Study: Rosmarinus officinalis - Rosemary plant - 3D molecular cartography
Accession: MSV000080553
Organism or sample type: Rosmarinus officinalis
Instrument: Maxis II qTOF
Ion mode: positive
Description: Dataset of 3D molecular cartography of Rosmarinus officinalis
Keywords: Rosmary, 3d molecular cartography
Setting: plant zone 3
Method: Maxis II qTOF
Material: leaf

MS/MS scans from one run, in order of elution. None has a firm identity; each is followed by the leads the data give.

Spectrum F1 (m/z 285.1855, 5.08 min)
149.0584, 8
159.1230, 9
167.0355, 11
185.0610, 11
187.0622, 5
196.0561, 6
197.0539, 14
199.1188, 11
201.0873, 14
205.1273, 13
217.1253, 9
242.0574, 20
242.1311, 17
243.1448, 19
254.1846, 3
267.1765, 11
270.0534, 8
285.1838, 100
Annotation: Ion formula probably C19H25O2+. Possibly formed in the source.

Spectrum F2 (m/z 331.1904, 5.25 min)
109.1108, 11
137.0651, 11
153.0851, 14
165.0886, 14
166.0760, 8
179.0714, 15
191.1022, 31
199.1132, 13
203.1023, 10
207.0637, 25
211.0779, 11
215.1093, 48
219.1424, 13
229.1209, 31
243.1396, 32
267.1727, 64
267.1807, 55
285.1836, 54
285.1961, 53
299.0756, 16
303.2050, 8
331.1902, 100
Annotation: [M+H]+ of C20H26O4; a weak lead is Carnosol, CC(C)c1cc2c(c(O)c1O)C13CCCC(C)(C)C1CC2OC3=O or something close to it.

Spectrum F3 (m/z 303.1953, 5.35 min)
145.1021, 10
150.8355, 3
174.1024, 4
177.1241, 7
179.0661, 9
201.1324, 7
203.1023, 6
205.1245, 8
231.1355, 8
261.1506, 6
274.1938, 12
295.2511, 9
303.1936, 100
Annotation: Ion formula probably C19H27O3+. A better scan would help confirm this.

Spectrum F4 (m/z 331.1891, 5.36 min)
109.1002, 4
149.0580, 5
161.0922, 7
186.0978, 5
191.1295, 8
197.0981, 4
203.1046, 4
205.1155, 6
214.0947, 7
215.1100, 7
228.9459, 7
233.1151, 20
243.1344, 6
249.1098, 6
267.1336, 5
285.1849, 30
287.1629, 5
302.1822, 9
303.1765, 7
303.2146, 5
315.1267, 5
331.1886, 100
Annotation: [M+H]+ of C20H26O4; best candidate, uncertain: Carnosol, CC(C)c1cc2c(c(O)c1O)C13CCCC(C)(C)C1CC2OC3=O.

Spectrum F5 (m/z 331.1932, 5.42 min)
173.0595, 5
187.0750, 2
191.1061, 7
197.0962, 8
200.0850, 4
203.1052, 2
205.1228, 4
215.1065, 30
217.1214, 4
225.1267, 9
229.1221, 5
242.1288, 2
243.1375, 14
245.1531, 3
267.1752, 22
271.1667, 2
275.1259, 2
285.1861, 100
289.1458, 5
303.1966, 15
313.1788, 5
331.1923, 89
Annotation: Mass differences fit CO to 303.1966, CH2O2 to 285.1861.

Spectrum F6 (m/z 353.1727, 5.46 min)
230.1301, 1
307.1664, 15 [C19H24NaO2+ (loss of CH2O2)]
309.8235, 1
314.8981, 1
325.1829, 1
325.8608, 1
353.1715, 100 [precursor]
Annotation: Ion formula probably C20H26NaO4+. (p = 0.71)

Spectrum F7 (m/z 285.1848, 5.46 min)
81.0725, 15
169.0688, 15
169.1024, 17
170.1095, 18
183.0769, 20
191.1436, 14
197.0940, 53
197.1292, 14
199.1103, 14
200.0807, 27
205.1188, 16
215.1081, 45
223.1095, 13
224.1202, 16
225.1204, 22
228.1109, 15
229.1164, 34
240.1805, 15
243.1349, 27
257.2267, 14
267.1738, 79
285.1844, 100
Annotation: Ion formula C19H25O2+; adduct and structure open. Some main peaks are unassigned, so the spectrum may be mixed.

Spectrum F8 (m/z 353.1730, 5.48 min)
156.1827, 1
230.1363, 2
307.0736, 2
307.1660, 18 [C19H24NaO2+ (loss of CH2O2)]
309.1893, 3
309.7269, 1
309.9753, 1
331.7368, 1
346.1600, 1
353.1713, 100 [precursor]
Annotation: Ion formula probably C20H26NaO4+. A better scan would help confirm this. (p = 0.67)
